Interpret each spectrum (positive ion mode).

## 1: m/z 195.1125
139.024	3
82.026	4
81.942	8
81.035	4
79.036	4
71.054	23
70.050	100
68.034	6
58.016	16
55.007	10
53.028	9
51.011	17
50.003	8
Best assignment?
Best ion formula, uncertain: C10H15N2O2+. A better scan would help confirm this. Much of the strong signal is not assigned to this ion. RT 0.8 min.

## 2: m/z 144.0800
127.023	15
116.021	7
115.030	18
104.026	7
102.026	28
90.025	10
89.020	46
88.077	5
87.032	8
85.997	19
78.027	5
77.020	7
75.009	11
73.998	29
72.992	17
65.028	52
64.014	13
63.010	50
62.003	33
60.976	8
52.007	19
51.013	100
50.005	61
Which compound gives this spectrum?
The ion is C10H10N+. A better scan would help confirm this. Much of the strong signal is not assigned to this ion. RT 0.8 min.

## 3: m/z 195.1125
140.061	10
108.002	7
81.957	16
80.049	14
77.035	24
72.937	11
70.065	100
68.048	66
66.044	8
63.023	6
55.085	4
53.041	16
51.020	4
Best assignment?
Main product ions: 70.065 C4H8N+, 68.048 C4H6N+. Likely O=C1C2CCCN2C(=O)C2CCCN12 or a close isomer (C10H14N2O2, [M+H]+). RT 0.9 min.
Possible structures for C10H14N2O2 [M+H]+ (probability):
O=C1C2CCCN2C(=O)C2CCCN12, p=70%
C=CCC1NC(=O)C2CCCN2C1=O, p=5%
something else, p=25%

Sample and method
Species: Antarctic bacteria
Instrument: Agilent QTOF
Preparation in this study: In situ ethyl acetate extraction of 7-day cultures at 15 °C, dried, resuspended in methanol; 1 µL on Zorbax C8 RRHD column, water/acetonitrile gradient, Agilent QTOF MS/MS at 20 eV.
Treatment: lipopolysaccharide (LPS)
Medium: M2
Data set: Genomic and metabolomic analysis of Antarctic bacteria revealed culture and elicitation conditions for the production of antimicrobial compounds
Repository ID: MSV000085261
